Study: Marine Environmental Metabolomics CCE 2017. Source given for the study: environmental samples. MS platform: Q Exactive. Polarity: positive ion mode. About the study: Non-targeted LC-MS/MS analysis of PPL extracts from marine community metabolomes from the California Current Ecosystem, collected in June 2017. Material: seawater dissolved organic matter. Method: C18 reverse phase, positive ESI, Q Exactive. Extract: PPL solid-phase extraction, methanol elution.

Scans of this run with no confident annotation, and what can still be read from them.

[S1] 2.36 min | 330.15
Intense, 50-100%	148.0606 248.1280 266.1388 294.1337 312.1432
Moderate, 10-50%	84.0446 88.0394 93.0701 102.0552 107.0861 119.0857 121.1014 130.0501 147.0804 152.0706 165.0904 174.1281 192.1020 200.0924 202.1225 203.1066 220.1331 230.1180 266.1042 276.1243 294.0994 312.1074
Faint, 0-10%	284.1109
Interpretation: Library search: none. Formula: undetermined. By mass alone: 174.1281 C12H16N+, 152.0706 C8H10NO2+, 148.0606 C5H10NO4+, 130.0501 C5H8NO3+, 121.1014 C9H13+, 119.0857 C9H11+, 107.0861 C8H11+, 102.0552 C4H8NO2+, 93.0701 C7H9+, 88.0394 C3H6NO2+, 84.0446 C4H6NO+. Possible markers: 84.0446 (glutamate or glutamine fragment).

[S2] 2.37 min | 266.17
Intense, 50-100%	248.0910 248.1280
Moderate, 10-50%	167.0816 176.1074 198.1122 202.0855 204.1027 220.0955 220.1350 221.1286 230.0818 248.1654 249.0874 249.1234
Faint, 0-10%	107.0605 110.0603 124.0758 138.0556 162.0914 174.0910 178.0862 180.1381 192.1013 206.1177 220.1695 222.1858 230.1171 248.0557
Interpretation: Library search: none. Formula: undetermined. By mass alone: 107.0605 C6H7N2+.

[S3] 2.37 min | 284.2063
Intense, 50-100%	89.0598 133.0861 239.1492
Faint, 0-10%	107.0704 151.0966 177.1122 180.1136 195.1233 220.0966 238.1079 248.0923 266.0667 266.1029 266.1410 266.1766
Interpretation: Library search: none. Formula: undetermined.

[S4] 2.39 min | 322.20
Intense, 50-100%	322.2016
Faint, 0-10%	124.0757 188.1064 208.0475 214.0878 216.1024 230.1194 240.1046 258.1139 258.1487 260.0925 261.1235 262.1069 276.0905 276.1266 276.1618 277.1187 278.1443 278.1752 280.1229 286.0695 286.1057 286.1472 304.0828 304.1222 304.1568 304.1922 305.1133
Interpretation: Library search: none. Formula: undetermined. By mass alone: 124.0757 C7H10NO+.

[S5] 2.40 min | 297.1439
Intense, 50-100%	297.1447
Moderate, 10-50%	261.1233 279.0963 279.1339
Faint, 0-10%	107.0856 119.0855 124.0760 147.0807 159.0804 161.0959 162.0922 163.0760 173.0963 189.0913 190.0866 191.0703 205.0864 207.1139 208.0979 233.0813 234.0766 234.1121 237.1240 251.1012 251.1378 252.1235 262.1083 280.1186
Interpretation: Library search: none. Formula: undetermined. By mass alone: 124.0760 C7H10NO+, 119.0855 C9H11+, 107.0856 C8H11+.

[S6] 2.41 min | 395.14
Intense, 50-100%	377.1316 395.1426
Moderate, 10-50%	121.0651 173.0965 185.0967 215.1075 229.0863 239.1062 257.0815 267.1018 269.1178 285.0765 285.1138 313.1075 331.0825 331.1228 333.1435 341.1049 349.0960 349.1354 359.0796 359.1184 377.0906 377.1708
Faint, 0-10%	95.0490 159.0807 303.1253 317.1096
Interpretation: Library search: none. Formula: undetermined. By mass alone: 121.0651 C8H9O+, 95.0490 C6H7O+.

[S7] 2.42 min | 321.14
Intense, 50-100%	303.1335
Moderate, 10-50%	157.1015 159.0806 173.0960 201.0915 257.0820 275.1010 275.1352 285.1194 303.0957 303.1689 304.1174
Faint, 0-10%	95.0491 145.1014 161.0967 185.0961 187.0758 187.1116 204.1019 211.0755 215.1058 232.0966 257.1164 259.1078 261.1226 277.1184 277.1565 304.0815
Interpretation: Probably not a sample metabolite as such: calcium adduct ion, CaC11H27N3O3S+. (p = 0.54)

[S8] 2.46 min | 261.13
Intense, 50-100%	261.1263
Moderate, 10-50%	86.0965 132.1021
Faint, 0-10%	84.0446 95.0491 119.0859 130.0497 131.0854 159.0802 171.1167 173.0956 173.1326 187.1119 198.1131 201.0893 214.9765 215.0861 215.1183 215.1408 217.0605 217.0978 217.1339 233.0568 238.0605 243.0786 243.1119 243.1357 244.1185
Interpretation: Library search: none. Formula: undetermined. By mass alone: 171.1167 C13H15+, 159.0802 C11H11O+, 131.0854 C10H11+, 119.0859 C9H11+, 95.0491 C6H7O+.

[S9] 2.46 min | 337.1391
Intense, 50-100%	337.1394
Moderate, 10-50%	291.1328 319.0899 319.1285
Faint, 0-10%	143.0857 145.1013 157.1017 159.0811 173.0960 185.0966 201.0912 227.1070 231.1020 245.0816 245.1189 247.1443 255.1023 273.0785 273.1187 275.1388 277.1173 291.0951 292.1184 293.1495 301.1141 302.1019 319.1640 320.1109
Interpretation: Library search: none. Formula: undetermined. By mass alone: 157.1017 C12H13+, 145.1013 C11H13+, 143.0857 C11H11+.

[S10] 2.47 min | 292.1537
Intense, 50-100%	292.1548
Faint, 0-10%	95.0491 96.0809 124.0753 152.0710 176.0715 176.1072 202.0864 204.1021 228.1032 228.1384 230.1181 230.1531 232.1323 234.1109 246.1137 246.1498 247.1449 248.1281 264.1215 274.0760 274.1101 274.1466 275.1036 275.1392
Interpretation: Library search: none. Formula: undetermined. By mass alone: 152.0710 C8H10NO2+, 96.0809 C6H10N+, 95.0491 C6H7O+.

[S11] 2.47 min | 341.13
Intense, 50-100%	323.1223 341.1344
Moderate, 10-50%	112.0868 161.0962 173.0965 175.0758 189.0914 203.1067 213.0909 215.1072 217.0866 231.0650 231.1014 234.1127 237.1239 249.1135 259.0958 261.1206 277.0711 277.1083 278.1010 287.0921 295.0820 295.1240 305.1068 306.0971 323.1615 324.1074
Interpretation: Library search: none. Formula: undetermined. By mass alone: 112.0868 C5H10N3+.

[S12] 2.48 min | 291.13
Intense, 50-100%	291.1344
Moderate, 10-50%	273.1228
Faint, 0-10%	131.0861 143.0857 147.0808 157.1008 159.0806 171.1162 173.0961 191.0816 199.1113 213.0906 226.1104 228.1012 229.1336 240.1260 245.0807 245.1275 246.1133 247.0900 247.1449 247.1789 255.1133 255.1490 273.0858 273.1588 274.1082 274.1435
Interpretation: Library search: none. Formula: undetermined.

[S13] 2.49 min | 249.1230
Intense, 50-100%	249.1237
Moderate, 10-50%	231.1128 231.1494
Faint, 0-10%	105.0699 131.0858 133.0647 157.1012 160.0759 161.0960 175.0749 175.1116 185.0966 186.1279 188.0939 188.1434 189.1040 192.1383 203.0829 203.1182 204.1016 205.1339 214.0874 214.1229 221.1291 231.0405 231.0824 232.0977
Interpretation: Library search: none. Formula: undetermined.

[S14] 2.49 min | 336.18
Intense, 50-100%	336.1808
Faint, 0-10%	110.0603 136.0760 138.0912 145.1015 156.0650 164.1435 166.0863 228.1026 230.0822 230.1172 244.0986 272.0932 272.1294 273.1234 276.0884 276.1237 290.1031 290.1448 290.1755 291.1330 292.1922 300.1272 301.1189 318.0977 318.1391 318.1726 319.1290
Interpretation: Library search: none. Formula: undetermined. By mass alone: 164.1435 C11H18N+, 145.1015 C11H13+, 138.0912 C8H12NO+, 136.0760 C8H10NO+, 110.0603 C6H8NO+.

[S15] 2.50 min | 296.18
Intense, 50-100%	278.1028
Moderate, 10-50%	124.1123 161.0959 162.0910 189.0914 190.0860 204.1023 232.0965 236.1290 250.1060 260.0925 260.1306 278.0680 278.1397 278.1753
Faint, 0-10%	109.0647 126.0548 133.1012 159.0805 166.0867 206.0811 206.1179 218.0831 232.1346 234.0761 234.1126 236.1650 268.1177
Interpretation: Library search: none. Formula: undetermined. By mass alone: 133.1012 C10H13+, 124.1123 C8H14N+, 109.0647 C7H9O+.

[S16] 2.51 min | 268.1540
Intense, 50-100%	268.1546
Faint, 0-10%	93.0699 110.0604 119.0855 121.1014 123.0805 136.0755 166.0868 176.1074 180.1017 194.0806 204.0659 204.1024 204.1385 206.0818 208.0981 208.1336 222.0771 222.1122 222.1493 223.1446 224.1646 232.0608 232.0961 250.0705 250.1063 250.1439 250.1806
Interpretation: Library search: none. Formula: undetermined. By mass alone: 166.0868 C9H12NO2+, 136.0755 C8H10NO+, 123.0805 C8H11O+, 121.1014 C9H13+, 119.0855 C9H11+, 110.0604 C6H8NO+, 93.0699 C7H9+.

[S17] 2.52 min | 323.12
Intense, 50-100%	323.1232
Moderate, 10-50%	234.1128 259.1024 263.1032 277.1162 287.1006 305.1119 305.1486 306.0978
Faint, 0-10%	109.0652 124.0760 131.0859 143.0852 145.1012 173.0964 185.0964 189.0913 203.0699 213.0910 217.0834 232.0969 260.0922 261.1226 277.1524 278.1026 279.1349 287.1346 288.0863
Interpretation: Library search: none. Formula: undetermined. By mass alone: 145.1012 C11H13+, 143.0852 C11H11+, 131.0859 C10H11+, 124.0760 C7H10NO+, 109.0652 C7H9O+.

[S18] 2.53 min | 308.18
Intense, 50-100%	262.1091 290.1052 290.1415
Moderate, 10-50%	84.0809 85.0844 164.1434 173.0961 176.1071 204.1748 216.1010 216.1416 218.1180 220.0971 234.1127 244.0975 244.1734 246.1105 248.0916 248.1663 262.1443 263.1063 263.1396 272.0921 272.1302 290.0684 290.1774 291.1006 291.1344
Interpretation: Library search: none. Formula: undetermined. By mass alone: 164.1434 C11H18N+, 84.0809 C5H10N+. Possible markers: 84.0809 (lysine or pipecolate immonium).

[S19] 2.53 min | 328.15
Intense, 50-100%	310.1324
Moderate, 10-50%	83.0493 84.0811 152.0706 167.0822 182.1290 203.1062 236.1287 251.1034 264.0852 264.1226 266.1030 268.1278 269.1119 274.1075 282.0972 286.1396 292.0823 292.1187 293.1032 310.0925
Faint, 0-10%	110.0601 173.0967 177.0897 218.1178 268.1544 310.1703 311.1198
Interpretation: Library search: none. Formula: undetermined. By mass alone: 167.0822 C8H11N2O2+, 152.0706 C8H10NO2+, 110.0601 C6H8NO+, 84.0811 C5H10N+, 83.0493 C5H7O+. Possible markers: 84.0811 (lysine or pipecolate immonium).
